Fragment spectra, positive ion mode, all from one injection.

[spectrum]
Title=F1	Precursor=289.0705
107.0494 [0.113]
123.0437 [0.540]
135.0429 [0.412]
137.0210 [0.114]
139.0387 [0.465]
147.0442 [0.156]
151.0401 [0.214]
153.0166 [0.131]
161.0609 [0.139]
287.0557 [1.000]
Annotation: Likely formula C15H12O6 ([M+H]+, ion C15H13O6+). RT = 3.9 min

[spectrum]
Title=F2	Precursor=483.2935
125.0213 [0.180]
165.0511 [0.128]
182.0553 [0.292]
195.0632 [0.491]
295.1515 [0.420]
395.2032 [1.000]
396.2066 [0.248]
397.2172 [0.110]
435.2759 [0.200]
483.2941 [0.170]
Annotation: Likely formula C24H44O8 ([M+Na]+, ion C24H44NaO8+). RT = 6.1 min

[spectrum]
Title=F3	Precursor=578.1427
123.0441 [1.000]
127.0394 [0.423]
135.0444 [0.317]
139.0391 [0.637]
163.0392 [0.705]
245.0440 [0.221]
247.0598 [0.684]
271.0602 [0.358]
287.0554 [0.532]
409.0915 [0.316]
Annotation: Low-mass fragments fit 139.0391 C7H7O3+, 127.0394 C6H7O3+, 123.0441 C7H7O2+. No confident formula. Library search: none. RT = 3.5 min

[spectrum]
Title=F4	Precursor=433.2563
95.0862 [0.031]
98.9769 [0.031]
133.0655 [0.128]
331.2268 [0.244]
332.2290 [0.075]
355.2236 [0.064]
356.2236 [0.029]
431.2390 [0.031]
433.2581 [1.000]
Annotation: Likely formula C23H38O6 ([M+Na]+, ion C23H38NaO6+). RT = 6.1 min.
Fragment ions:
  m/z 95.0862 C7H11+
  m/z 133.0655 C9H9O+
  m/z 331.2268 C21H31O3+
  m/z 433.2581 C23H38NaO6+ (precursor)

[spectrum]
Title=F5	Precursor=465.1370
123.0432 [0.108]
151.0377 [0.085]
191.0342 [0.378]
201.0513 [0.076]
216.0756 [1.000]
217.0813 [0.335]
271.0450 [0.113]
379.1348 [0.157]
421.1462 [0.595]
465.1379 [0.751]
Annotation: Likely formula C20H26O11 ([M+Na]+, ion C20H26NaO11+). This ion alone may not settle the call. RT = 4.6 min.
Fragment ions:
  m/z 151.0377 C6H8NaO3+
  m/z 191.0342 C10H7O4+
  m/z 216.0756 C11H13NaO3+•
  m/z 271.0450 C11H11O8+
  m/z 465.1379 C20H26NaO11+ (precursor)

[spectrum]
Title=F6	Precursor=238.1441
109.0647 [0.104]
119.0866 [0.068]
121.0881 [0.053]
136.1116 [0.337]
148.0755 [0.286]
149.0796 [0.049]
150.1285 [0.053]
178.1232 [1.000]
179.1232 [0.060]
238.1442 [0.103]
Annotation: Likely formula C13H19NO3 ([M+H]+, ion C13H20NO3+). RT = 5.5 min.
Fragment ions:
  m/z 109.0647 C7H9O+
  m/z 119.0866 C9H11+
  m/z 136.1116 C9H14N+
  m/z 148.0755 C9H10NO+ (loss of C4H10O2)
  m/z 150.1285 C10H16N+ (loss of C3H4O3)
  m/z 178.1232 C11H16NO+ (loss of C2H4O2)
  m/z 238.1442 C13H20NO3+ (precursor)

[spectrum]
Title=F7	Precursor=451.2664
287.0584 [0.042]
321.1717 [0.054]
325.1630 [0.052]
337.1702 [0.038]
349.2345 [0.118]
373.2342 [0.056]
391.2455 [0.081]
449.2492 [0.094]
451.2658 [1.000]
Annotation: Ion formula probably C23H40NaO7+. RT = 6.1 min

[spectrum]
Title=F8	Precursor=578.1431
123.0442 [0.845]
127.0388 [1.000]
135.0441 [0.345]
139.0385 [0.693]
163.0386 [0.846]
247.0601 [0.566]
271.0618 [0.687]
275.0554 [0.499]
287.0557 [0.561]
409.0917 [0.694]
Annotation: Low-mass fragments fit 127.0388 C6H7O3+, 123.0442 C7H7O2+. No confident formula. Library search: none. RT = 2.9 min

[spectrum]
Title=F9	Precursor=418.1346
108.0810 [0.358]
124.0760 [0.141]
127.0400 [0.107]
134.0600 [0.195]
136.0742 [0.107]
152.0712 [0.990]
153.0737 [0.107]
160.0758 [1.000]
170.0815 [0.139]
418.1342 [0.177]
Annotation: [M+H]+ of C17H23NO11; probably Cc1ncc(COC2OC(COC(=O)CC(=O)O)C(O)C(O)C2O)c(CO)c1O or a near isomer. Likely class: Pyridines and derivatives. RT = 0.5 min.
Fragment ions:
  m/z 108.0810 C7H10N+
  m/z 124.0760 C7H10NO+
  m/z 127.0400 C6H7O3+
  m/z 134.0600 C8H8NO+
  m/z 152.0712 C8H10NO2+
  m/z 160.0758 C10H10NO+
  m/z 170.0815 C8H12NO3+
  m/z 418.1342 C17H24NO11+ (precursor)
Chance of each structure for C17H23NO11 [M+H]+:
  Cc1ncc(COC2OC(COC(=O)CC(=O)O)C(O)C(O)C2O)c(CO)c1O 71%
  none of these 29%

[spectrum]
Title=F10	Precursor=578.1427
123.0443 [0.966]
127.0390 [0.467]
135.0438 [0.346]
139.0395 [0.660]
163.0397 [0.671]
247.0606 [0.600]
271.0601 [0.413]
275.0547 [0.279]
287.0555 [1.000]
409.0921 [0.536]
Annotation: Low-mass fragments fit 139.0395 C7H7O3+, 127.0390 C6H7O3+, 123.0443 C7H7O2+. No confident formula. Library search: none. RT = 3.4 min

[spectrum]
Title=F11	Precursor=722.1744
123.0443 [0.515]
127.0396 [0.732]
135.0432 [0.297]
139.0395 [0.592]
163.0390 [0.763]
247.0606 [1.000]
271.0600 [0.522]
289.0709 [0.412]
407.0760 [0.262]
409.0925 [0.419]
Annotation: Low-mass fragments fit 139.0395 C7H7O3+, 127.0396 C6H7O3+, 123.0443 C7H7O2+. No confident formula. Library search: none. RT = 3.3 min

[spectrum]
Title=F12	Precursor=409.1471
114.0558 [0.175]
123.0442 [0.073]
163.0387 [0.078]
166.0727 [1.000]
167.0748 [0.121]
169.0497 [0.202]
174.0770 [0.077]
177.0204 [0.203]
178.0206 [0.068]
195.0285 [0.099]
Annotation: Low-mass fragments fit 169.0497 C8H9O4+, 166.0727 C6H8N5O+, 123.0442 C7H7O2+. No confident formula. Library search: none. RT = 0.8 min

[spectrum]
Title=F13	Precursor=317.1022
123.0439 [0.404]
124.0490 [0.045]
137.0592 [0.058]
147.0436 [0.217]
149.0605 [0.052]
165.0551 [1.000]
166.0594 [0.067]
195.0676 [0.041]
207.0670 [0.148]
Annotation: Likely formula C17H16O6 ([M+H]+, ion C17H17O6+). RT = 3.0 min.
Fragment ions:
  m/z 123.0439 C7H7O2+
  m/z 137.0592 C8H9O2+
  m/z 147.0436 C9H7O2+
  m/z 149.0605 C9H9O2+
  m/z 165.0551 C9H9O3+

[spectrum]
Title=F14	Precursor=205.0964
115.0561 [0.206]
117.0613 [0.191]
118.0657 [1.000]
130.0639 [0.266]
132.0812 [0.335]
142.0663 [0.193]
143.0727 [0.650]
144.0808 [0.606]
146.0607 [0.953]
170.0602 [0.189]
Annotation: Likely Tryptophan, NC(Cc1c[nH]c2ccccc12)C(=O)O (C11H12N2O2, [M+H]+). Likely class: Indoles and derivatives. RT = 0.9 min.
Fragment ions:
  m/z 118.0657 C8H8N+ (piece *c1c[nH]c2ccccc12)
  m/z 132.0812 C9H10N+ (piece *Cc1c[nH]c2ccccc12)
  m/z 142.0663 C10H8N+ (loss of CH5NO2)
  m/z 143.0727 C10H9N+•
  m/z 144.0808 C10H10N+ (loss of CH3NO2)
  m/z 146.0607 C9H8NO+ (loss of C2H5NO)
  m/z 170.0602 C11H8NO+ (loss of H2O + NH3)
Chance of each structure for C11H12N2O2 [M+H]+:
  Tryptophan, NC(Cc1c[nH]c2ccccc12)C(=O)O 72%
  none of these 28%

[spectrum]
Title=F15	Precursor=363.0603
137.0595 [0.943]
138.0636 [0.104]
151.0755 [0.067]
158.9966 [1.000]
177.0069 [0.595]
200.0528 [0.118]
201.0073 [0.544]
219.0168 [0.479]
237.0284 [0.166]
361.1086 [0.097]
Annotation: Neutral losses: C6H10O5 to 201.0073. Low-mass fragments fit 151.0755 C9H11O2+. No confident formula. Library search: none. RT = 0.7 min

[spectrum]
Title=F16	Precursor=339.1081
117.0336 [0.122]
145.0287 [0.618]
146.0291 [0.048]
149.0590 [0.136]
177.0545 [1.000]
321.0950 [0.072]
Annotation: [M+H-H2O]+ of C16H20O9; a weak lead is HY-N2723, COc1cc(C=CC(=O)OCC2OC(O)C(O)C(O)C2O)ccc1O or something close to it. Likely class: Cinnamic acids and derivatives. RT = 4.2 min.
Fragment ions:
  m/z 117.0336 C8H5O+
  m/z 145.0287 C9H5O2+
  m/z 149.0590 C9H9O2+
  m/z 177.0545 C10H9O3+
Chance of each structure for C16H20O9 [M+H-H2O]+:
  HY-N2723, COc1cc(C=CC(=O)OCC2OC(O)C(O)C(O)C2O)ccc1O 19%
  Feruloyl Hexoside, COc1cc(C=CC(=O)OC2OC(CO)C(O)C(O)C2O)ccc1O 14%
  none of these 67%

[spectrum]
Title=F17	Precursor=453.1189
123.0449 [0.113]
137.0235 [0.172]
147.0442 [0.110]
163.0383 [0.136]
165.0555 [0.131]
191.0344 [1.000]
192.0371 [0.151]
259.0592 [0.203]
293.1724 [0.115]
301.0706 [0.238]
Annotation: Likely formula C24H20O9 ([M+H]+, ion C24H21O9+). Likely class: Flavonoids. RT = 4.3 min.
Fragment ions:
  m/z 123.0449 C7H7O2+
  m/z 137.0235 C7H5O3+
  m/z 147.0442 C9H7O2+
  m/z 163.0383 C9H7O3+
  m/z 165.0555 C9H9O3+
  m/z 191.0344 C10H7O4+
  m/z 301.0706 C16H13O6+
Chance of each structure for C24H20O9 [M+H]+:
  Cinchonain-Ib, O=C1CC(c2ccc(O)c(O)c2)c2c(cc(O)c3c2OC(c2ccc(O)c(O)c2)C(O)C3)O1 43%
  cinchonain Id, O=C1CC(c2ccc(O)c(O)c2)c2c(O)cc3c(c2O1)CC(O)C(c1ccc(O)c(O)c1)O3 10%
  O=C1CC(c2ccc(O)c(O)c2)c2c(cc3c(c2O)CC(O)C(c2ccc(O)c(O)c2)O3)O1 7%
  none of these 40%

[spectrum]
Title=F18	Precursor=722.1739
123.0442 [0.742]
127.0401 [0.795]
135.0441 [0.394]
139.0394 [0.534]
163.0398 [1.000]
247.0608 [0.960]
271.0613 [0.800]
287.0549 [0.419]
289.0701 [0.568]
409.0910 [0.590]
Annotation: Low-mass fragments fit 139.0394 C7H7O3+, 123.0442 C7H7O2+. No confident formula. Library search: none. RT = 3.5 min

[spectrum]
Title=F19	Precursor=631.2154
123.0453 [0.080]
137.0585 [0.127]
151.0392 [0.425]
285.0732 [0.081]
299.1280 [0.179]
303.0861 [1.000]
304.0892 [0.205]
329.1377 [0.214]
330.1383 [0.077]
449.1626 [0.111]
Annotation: Ion formula probably C35H35O11+. This scan alone may not settle the call. RT = 4.9 min.
Fragment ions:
  m/z 151.0392 C8H7O3+
  m/z 299.1280 C18H19O4+
  m/z 303.0861 C16H15O6+

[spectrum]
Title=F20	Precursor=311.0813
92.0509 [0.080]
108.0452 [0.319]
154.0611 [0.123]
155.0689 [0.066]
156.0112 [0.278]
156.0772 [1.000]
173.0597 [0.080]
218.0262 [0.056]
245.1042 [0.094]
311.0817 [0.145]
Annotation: Likely Sulfadimethoxine, COc1cc(NS(=O)(=O)c2ccc(N)cc2)nc(OC)n1 (C12H14N4O4S, [M+H]+). Likely class: Benzene and substituted derivatives. RT = 4.4 min.
Fragment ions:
  m/z 108.0452 C6H6NO+
  m/z 154.0611 C6H8N3O2+ (piece *Nc1cc(OC)nc(OC)n1)
  m/z 156.0112 C6H6NO2S+ (piece *S(=O)(=O)c1ccc(N)cc1)
  m/z 156.0772 C6H10N3O2+ (piece *Nc1cc(OC)nc(OC)n1)
  m/z 245.1042 C12H13N4O2+ (loss of H2O2S)
  m/z 311.0817 C12H15N4O4S+ (precursor)
Chance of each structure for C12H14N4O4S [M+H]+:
  Sulfadimethoxine, COc1cc(NS(=O)(=O)c2ccc(N)cc2)nc(OC)n1 78%
  sulphamoprine, COc1cc(OC)nc(NS(=O)(=O)c2ccc(N)cc2)n1 9%
  Sulfadoxine, COc1ncnc(NS(=O)(=O)c2ccc(N)cc2)c1OC 5%
  none of these 8%

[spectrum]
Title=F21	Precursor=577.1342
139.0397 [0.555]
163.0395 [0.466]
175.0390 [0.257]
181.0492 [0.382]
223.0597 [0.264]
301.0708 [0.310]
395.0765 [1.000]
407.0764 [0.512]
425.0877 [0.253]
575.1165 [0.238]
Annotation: Likely formula C30H24O12 ([M+H]+, ion C30H25O12+). RT = 0.5 min.
Fragment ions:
  m/z 139.0397 C7H7O3+
  m/z 163.0395 C9H7O3+
  m/z 175.0390 C10H7O3+
  m/z 181.0492 C9H9O4+
  m/z 223.0597 C11H11O5+
  m/z 301.0708 C16H13O6+
  m/z 395.0765 C21H15O8+
  m/z 407.0764 C22H15O8+
  m/z 425.0877 C22H17O9+
Chance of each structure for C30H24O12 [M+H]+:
  O=C1C=C2c3c(cc(O)c4c3OC(c3ccc(O)c(O)c3)C(O)C4)OC23CC1(O)OC1Cc2c(O)cc(O)cc2OC13 9%
  O=C1C=C2c3c(cc(O)c4c3OC(c3ccc(O)c(O)c3)C(O)C4)OC2(C2Oc3cc(O)cc(O)c3CC2O)CC1=O 4%
  O=C1C=C2c3c(cc4c(c3O)CC(O)C(c3ccc(O)c(O)c3)O4)OC2(C2Oc3cc(O)cc(O)c3CC2O)CC1=O 4%
  O=C1C=C2c3c(O)cc4c(c3OC2(C2Oc3cc(O)cc(O)c3CC2O)CC1=O)CC(O)C(c1ccc(O)c(O)c1)O4 3%
  none of these 80%

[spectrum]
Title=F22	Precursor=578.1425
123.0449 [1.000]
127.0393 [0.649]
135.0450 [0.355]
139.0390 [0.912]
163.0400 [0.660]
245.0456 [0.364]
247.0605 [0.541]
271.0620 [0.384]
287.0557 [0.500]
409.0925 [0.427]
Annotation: Low-mass fragments fit 139.0390 C7H7O3+, 127.0393 C6H7O3+. No confident formula. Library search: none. RT = 3.3 min

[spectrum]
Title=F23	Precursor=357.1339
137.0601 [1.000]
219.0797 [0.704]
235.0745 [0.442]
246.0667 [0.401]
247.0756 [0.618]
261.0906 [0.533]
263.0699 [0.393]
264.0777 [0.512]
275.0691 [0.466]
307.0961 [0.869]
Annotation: [M+H]+ of C20H20O6; a weak lead is Balanophonin, COc1cc(C2Oc3c(OC)cc(C=CC=O)cc3C2CO)ccc1O or something close to it. RT = 4.7 min.
Fragment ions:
  m/z 137.0601 C8H9O2+
  m/z 247.0756 C17H11O2+
  m/z 261.0906 C18H13O2+ (loss of C2H8O4)
  m/z 263.0699 C17H11O3+ (loss of C3H10O3)
  m/z 264.0777 C17H12O3+•
  m/z 307.0961 C19H15O4+ (loss of CH6O2)
Chance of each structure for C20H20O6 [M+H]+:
  Balanophonin, COc1cc(C2Oc3c(OC)cc(C=CC=O)cc3C2CO)ccc1O 40%
  COc1cc2c(cc1O)-c1c(OC)cc(C=CC=O)cc1C(CO)C2O 4%
  none of these 56%

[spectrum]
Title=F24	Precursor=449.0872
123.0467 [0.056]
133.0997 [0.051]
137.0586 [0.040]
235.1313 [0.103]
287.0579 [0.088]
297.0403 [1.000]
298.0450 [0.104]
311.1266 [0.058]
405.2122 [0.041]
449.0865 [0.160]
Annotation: Tentative formulas, best first: C20H22ClN4O2S2+ (83% of fragment height). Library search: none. RT = 4.7 min

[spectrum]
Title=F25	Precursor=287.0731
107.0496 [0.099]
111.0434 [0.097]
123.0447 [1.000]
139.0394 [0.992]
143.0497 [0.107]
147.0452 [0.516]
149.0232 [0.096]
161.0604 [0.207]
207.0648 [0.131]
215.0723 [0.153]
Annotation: Low-mass fragments fit 149.0232 C8H5O3+, 123.0447 C7H7O2+, 107.0496 C7H7O+. No confident formula. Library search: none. RT = 3.2 min

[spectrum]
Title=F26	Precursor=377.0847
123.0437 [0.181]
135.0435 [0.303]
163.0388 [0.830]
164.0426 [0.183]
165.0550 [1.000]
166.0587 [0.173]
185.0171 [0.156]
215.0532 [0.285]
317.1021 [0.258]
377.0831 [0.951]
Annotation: [M+Na]+ of C16H18O9; best candidate, uncertain: Chlorogenic Acid, O=C(C=Cc1ccc(O)c(O)c1)OC1CC(O)(C(=O)O)CC(O)C1O. RT = 2.1 min.
Fragment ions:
  m/z 123.0437 C7H7O2+
  m/z 135.0435 C8H7O2+
  m/z 163.0388 C9H7O3+
  m/z 165.0550 C9H9O3+
  m/z 215.0532 C7H12NaO6+
  m/z 377.0831 C16H18NaO9+ (precursor)
Chance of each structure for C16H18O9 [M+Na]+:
  Chlorogenic Acid, O=C(C=Cc1ccc(O)c(O)c1)OC1CC(O)(C(=O)O)CC(O)C1O 65%
  Cryptochlorogenic acid, O=C(C=Cc1ccc(O)c(O)c1)OC1C(O)CC(O)(C(=O)O)CC1O 15%
  1-Caffeoylquinic acid, O=C(C=Cc1ccc(O)c(O)c1)OC1(C(=O)O)CC(O)C(O)C(O)C1 3%
  none of these 17%

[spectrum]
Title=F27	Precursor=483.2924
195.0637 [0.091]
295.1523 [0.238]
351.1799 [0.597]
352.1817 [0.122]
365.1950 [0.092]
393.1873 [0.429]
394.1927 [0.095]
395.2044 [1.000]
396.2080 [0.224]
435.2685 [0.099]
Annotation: Likely formula C24H44O8 ([M+Na]+, ion C24H44NaO8+). RT = 6.1 min

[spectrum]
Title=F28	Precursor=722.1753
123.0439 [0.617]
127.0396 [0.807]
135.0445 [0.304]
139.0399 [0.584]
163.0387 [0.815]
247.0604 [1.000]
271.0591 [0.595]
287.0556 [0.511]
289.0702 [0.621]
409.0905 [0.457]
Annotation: Low-mass fragments fit 127.0396 C6H7O3+, 123.0439 C7H7O2+. No confident formula. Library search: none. RT = 3.5 min

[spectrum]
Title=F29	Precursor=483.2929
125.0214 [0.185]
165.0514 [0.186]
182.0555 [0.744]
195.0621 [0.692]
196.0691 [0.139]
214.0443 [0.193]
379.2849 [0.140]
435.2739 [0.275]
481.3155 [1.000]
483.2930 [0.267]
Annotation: Likely formula C24H44O8 ([M+Na]+, ion C24H44NaO8+). This scan alone may not settle the call. RT = 6.2 min.
Fragment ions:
  m/z 125.0214 C4H6NaO3+
  m/z 195.0621 C8H12NaO4+
  m/z 379.2849 C23H39O4+
  m/z 483.2930 C24H44NaO8+ (precursor)

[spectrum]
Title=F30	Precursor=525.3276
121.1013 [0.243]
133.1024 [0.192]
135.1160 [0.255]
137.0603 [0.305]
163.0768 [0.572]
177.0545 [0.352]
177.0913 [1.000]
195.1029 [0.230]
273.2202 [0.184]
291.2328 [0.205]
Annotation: Low-mass fragments fit 137.0603 C8H9O2+, 121.1013 C9H13+. No confident formula. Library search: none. RT = 4.0 min

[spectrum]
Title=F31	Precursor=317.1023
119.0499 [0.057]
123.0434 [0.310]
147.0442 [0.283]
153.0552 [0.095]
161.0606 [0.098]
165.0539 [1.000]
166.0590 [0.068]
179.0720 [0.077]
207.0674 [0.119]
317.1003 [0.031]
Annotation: Ion formula probably C17H17O6+. This spectrum alone may not be enough to confirm it. RT = 2.9 min

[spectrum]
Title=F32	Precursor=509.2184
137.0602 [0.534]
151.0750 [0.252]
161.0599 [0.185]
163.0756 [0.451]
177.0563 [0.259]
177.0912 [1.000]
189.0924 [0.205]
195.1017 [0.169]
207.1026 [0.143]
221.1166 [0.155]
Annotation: Ion formula probably C29H33O8+. This scan alone may not settle the call. RT = 4.4 min.
Fragment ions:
  m/z 137.0602 C8H9O2+
  m/z 151.0750 C9H11O2+
  m/z 161.0599 C10H9O2+
  m/z 163.0756 C10H11O2+
  m/z 177.0912 C11H13O2+
  m/z 195.1017 C11H15O3+
  m/z 207.1026 C12H15O3+
  m/z 221.1166 C13H17O3+

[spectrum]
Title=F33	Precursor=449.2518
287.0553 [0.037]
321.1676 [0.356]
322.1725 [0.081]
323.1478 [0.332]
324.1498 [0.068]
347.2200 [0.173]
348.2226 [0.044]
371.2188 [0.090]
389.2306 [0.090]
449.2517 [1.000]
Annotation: Neutral losses: C2H4O2 to 389.2306. Tentative formulas, best first: C23H38NaO7+ (58% of fragment height). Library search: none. RT = 6.1 min

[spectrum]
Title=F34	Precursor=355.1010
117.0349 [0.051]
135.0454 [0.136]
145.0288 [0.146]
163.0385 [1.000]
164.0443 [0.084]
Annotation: Likely Chlorogenic Acid, O=C(C=Cc1ccc(O)c(O)c1)OC1CC(O)(C(=O)O)CC(O)C1O (C16H18O9, [M+H]+). Likely class: Cinnamic acids and derivatives. RT = 0.9 min.
Fragment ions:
  m/z 145.0288 C9H5O2+
  m/z 163.0385 C9H7O3+ caffeoyl acylium
Chance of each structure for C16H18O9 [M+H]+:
  Chlorogenic Acid, O=C(C=Cc1ccc(O)c(O)c1)OC1CC(O)(C(=O)O)CC(O)C1O 87%
  Cryptochlorogenic acid, O=C(C=Cc1ccc(O)c(O)c1)OC1C(O)CC(O)(C(=O)O)CC1O 4%
  none of these 9%

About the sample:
Source given for the study: food metagenome
Mass spectrometer: maXis
Method: dilution 1x
Material: organic avocado from mexico, peel of avocado, from whole foods la jolla
Dataset: GFOP - subsets - Qemistree
